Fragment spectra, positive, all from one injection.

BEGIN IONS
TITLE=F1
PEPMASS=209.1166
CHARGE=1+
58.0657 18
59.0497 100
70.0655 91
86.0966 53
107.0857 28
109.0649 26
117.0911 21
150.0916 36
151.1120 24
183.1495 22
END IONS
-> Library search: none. Formula: undetermined. Small ions: 151.1120 C10H15O+, 150.0916 C9H12NO+, 117.0911 C6H13O2+, 109.0649 C7H9O+, 107.0857 C8H11+, 86.0966 C5H12N+, 70.0655 C4H8N+, 59.0497 C3H7O+. Observed at 1.2 min.

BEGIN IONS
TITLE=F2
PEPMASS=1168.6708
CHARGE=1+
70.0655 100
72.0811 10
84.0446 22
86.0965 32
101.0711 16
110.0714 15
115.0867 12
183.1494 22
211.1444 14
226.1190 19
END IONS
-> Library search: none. Formula: undetermined. Small ions: 115.0867 C5H11N2O+, 110.0714 C5H8N3+, 101.0711 C4H9N2O+, 86.0965 C5H12N+, 84.0446 C4H6NO+, 72.0811 C4H10N+, 70.0655 C4H8N+. Observed at 4.0 min.

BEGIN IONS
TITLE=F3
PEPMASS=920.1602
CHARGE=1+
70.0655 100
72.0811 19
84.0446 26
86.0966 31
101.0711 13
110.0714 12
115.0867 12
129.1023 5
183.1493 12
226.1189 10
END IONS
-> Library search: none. Formula: undetermined. Small ions: 129.1023 C6H13N2O+, 115.0867 C5H11N2O+, 110.0714 C5H8N3+, 101.0711 C4H9N2O+, 86.0966 C5H12N+, 84.0446 C4H6NO+, 72.0811 C4H10N+, 70.0655 C4H8N+. Observed at 4.2 min.

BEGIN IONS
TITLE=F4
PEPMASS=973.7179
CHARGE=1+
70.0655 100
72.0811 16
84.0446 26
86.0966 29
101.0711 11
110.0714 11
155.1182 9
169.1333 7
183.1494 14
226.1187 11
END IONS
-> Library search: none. Formula: undetermined. Small ions: 169.1333 C9H17N2O+, 155.1182 C8H15N2O+, 110.0714 C5H8N3+, 101.0711 C4H9N2O+, 86.0966 C5H12N+, 84.0446 C4H6NO+, 72.0811 C4H10N+, 70.0655 C4H8N+. Observed at 4.4 min.

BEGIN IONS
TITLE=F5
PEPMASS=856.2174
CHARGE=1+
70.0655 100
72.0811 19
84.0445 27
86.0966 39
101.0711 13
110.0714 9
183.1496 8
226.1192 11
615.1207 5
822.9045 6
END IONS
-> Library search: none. Formula: undetermined. Small ions: 110.0714 C5H8N3+, 101.0711 C4H9N2O+, 86.0966 C5H12N+, 84.0445 C4H6NO+, 72.0811 C4H10N+, 70.0655 C4H8N+. Observed at 4.7 min.

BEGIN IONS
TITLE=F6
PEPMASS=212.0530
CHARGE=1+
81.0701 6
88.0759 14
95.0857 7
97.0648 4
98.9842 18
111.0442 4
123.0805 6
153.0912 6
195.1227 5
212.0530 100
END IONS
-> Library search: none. Formula candidates: C7H11NNaO5+ (score 0.13, explains 52%). Small ions: 111.0442 C6H7O2+, 88.0759 C4H10NO+. Observed at 5.1 min.

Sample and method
Sample origin: Homo sapiens
Instrument: Q Exactive
Material: human milk
